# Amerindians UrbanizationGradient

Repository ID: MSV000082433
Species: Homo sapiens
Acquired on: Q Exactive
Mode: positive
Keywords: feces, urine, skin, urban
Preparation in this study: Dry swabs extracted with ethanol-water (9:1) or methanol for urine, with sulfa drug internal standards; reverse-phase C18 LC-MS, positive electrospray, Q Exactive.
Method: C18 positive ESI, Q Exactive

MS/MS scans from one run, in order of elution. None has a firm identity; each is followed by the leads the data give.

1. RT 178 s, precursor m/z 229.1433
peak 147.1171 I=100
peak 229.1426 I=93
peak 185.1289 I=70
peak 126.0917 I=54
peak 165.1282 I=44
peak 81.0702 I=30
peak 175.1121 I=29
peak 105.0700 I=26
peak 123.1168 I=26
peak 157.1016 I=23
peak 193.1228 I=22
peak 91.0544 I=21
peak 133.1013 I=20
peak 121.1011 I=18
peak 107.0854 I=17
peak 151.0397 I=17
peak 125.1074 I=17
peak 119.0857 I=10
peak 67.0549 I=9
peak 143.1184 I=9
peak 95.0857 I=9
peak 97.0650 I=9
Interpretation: Tentatively the lipid FA 12:2;O2 (C12H20O4, [M+H]+). Estimated probability 0.53.
Peak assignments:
67.0549 C5H7+
81.0702 C6H9+
91.0544 C7H7+
95.0857 C7H11+
97.0650 C6H9O+
105.0700 C8H9+
107.0854 C8H11+
119.0857 C9H11+
121.1011 C9H13+
123.1168 C9H15+
133.1013 C10H13+ (C2H8O4 lost)
147.1171 C11H15+ (CH6O4 lost)
157.1016 C12H13+ (H8O4 lost)
165.1282 C11H17O+ (CH2O2 + H2O lost)
175.1121 C12H15O+ (3 H2O lost)
193.1228 C12H17O2+ (2 H2O lost)
229.1426 C12H21O4+ precursor

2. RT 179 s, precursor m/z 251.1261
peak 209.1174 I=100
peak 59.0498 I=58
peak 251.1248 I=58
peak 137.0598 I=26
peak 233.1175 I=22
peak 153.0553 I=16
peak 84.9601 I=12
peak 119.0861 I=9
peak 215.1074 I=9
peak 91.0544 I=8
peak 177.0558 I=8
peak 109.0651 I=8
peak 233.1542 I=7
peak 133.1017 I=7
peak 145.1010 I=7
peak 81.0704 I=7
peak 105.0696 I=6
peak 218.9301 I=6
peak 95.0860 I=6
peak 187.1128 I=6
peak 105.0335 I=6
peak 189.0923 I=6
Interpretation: Best ion formula, uncertain: C12H20NaO4+. This ion alone may not settle the call. Estimated probability 0.69.
Peak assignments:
59.0498 C3H7O+
81.0704 C6H9+
91.0544 C7H7+
95.0860 C7H11+
105.0335 C7H5O+
105.0696 C8H9+
109.0651 C7H9O+
119.0861 C9H11+
133.1017 C10H13+
137.0598 C8H9O2+
145.1010 C11H13+
153.0553 C8H9O3+ (C4H11NaO lost)
209.1174 C12H17O3+ (H3NaO lost)
251.1248 C12H20NaO4+ precursor

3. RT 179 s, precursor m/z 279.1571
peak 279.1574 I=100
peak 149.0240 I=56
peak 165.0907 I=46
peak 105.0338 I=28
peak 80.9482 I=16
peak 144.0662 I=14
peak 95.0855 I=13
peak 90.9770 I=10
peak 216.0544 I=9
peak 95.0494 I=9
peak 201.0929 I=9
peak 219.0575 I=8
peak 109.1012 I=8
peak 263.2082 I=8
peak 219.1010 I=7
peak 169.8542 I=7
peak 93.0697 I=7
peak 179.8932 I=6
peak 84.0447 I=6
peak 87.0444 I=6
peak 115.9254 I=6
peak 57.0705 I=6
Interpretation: Best ion formula, uncertain: C14H24NaO4+. This ion alone may not settle the call.

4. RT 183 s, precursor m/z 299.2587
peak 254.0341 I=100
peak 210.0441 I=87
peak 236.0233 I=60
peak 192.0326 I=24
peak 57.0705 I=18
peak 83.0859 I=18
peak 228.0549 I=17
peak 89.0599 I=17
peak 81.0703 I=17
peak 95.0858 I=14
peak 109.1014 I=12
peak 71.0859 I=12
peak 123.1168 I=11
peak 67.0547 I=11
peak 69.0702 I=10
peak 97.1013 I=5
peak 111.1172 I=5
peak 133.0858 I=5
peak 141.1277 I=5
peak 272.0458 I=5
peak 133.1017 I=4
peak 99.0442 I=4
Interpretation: C18H35O3+; most likely C18H34O3 as [M+H]+. No structure assigned. Some main peaks are unassigned, so the spectrum may be mixed.

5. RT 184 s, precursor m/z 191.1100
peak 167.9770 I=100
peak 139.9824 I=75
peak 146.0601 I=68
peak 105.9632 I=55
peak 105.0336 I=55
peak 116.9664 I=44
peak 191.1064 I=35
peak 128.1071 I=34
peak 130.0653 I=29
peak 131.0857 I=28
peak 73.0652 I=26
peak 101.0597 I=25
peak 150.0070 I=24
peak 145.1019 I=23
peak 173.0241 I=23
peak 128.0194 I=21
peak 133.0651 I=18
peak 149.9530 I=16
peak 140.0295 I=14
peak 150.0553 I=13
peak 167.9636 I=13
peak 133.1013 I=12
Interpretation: By mass alone: 128.1071 C7H14NO+, 101.0597 C5H9O2+, 73.0652 C4H9O+.

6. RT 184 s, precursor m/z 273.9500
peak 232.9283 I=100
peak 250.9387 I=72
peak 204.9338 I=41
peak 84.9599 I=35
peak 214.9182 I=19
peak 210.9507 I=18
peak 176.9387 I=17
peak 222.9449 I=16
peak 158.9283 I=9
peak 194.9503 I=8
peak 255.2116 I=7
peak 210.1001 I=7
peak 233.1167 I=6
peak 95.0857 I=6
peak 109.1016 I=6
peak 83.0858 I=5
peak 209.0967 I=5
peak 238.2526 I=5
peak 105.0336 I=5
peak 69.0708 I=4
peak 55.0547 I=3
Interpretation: Reads as inorganic or metal-containing ion. Estimated probability 0.80.

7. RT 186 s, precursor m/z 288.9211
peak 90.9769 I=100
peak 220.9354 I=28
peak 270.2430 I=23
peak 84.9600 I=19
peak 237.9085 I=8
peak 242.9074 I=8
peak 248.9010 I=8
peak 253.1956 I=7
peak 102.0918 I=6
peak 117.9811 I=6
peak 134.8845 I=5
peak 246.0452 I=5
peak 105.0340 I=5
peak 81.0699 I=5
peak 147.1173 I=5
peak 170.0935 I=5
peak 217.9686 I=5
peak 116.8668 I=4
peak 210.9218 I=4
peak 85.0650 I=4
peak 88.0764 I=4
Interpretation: Reads as inorganic or metal-containing ion. Estimated probability 0.65.

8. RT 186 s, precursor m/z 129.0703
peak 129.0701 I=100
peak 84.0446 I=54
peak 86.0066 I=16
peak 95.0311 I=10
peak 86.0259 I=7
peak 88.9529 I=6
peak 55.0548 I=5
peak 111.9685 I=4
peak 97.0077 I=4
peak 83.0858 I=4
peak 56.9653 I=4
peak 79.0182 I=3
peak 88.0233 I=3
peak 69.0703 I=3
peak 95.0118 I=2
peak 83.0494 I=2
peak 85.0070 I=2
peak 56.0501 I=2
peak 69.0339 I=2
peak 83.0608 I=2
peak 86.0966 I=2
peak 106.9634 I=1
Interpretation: Best ion formula, uncertain: C10H9+.

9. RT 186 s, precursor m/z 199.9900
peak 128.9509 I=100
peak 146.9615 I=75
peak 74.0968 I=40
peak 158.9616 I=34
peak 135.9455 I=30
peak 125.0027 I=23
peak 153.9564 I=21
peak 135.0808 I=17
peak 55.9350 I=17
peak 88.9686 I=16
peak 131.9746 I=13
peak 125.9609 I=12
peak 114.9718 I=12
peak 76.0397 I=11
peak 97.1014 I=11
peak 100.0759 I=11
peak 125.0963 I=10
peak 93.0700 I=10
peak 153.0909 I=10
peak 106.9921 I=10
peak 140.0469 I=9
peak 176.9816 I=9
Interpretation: Reads as inorganic or metal-containing ion. Estimated probability 0.80.

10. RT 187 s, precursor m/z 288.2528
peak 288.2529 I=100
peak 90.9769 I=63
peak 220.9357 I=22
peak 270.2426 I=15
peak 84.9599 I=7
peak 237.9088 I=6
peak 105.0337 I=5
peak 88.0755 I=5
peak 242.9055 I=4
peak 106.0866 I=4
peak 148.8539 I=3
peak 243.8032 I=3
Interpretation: Best ion formula, uncertain: C16H34NO3+. This scan alone may not settle the call.

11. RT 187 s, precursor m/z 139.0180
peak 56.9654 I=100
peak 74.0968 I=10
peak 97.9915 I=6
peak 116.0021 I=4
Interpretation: Reads as inorganic or metal-containing ion. Estimated probability 0.80.

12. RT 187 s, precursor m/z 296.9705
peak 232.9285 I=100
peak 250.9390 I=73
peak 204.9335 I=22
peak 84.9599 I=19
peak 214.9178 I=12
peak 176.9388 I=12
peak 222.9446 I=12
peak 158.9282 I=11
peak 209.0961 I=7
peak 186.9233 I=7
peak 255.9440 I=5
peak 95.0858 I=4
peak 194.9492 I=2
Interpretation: Reads as inorganic or metal-containing ion. Estimated probability 0.80.

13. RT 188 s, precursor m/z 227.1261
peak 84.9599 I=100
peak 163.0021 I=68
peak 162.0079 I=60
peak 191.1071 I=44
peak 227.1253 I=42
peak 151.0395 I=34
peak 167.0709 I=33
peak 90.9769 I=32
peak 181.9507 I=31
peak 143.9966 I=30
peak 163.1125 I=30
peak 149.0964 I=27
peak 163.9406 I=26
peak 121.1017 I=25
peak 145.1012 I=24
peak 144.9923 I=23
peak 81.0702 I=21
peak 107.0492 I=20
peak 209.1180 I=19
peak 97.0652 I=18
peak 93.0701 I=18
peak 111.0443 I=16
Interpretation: Best ion formula, uncertain: C10H20NaO4+. The call may need more than this one scan. Some main peaks are unassigned, so the spectrum may be mixed.

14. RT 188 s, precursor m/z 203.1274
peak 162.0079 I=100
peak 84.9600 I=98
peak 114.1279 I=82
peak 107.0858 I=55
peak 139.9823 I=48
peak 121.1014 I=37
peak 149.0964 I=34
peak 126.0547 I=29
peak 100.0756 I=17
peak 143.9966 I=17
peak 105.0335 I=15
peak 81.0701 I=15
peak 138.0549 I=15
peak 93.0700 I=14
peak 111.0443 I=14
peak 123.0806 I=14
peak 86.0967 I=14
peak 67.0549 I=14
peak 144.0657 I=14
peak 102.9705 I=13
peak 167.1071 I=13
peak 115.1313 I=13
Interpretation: Precursor loses 2 H2O to 167.1071, 3 H2O to 149.0964. By mass alone: 144.0657 C6H10NO3+, 86.0967 C5H12N+, 81.0701 C6H9+, 67.0549 C5H7+.

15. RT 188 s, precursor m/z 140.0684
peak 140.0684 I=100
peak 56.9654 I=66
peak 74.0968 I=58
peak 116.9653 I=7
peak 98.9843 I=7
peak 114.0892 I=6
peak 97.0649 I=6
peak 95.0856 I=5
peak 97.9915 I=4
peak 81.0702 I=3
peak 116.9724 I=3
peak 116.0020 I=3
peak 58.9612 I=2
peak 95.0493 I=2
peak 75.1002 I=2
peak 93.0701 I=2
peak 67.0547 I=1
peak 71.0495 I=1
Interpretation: Best ion formula, uncertain: C5H11NNaO2+. The call may need more than this one scan. Some main peaks are unassigned, so the spectrum may be mixed.
